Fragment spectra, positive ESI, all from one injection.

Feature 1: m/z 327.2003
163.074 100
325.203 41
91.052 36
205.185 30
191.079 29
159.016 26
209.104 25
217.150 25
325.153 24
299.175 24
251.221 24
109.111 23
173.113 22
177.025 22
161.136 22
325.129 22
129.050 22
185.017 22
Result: No formula scored well. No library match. tR 5.8 min.

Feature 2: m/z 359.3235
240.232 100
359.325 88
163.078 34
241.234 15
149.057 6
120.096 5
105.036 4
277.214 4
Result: Ion C20H43N2O3+, likely [M]+ of C20H43N2O3; structure open. This scan alone may not settle the call. tR 4.5 min.
Possible structures for C20H43N2O3 [M]+ (probability): 0.38 CCCCCCCCCCCC(=O)NCCC[N+](C)(C)CC(O)CO | 0.62 something else
Peaks: 359.325 C20H43N2O3+ (precursor) | 240.232 C15H30NO+

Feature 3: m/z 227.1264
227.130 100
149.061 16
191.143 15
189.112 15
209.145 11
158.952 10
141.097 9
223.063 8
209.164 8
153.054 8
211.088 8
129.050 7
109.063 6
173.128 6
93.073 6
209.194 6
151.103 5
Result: Ion formula probably C12H19O4+. This scan alone may not settle the call. tR 4.3 min.

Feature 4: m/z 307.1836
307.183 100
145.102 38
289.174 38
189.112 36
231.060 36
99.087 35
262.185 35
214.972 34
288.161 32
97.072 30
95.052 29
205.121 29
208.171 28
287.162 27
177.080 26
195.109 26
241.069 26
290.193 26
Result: Losses from the precursor: H2O to 289.174. Small ions: 145.102 C11H13+. No formula scored well. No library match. tR 4.9 min.

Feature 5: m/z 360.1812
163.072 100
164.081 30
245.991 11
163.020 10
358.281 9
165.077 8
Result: Ion formula C20H26NO5+; adduct and structure open. This scan alone may not settle the call. Much of the strong signal is not assigned to this ion. tR 9.8 min.

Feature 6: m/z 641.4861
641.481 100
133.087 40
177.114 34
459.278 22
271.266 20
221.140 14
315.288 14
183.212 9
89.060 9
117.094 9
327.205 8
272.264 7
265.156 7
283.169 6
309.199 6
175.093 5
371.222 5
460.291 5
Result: Ion C33H69O11+, likely [M+H]+ of C33H68O11; structure open. Class: Organooxygen compounds. tR 6.7 min.
Possible structures for C33H68O11 [M+H]+ (probability): 0.17 C13-Alcohol-10-ethoxylate, CCCCCCCCCCCCCOCCOCCOCCOCCOCCOCCOCCOCCOCCOCCO | 0.05 CC(C)CCCCCCCCCCOCCOCCOCCOCCOCCOCCOCCOCCOCCOCCO | 0.78 something else
Peaks: 641.481 C33H69O11+ (precursor) | 459.278 C20H43O11+ | 327.205 C14H31O8+ | 315.288 C19H39O3+ | 283.169 C19H23O2+ | 271.266 C17H35O2+ | 265.156 C19H21O+ | 221.140 C10H21O5+ | 183.212 C13H27+ | 177.114 C8H17O4+ | 133.087 C6H13O3+ | 89.060 C4H9O2+

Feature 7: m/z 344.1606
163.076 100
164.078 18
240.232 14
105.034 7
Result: Formula candidates: C18H22N3O4+, score 0.31. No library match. tR 4.6 min.

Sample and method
Species: Homo sapiens
MS platform: maXis
Method: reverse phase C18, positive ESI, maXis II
Material: skin swab
Clinical group: deceased
Treatment: decomposition of donor body outdoors
Extract: 80% methanol
Project: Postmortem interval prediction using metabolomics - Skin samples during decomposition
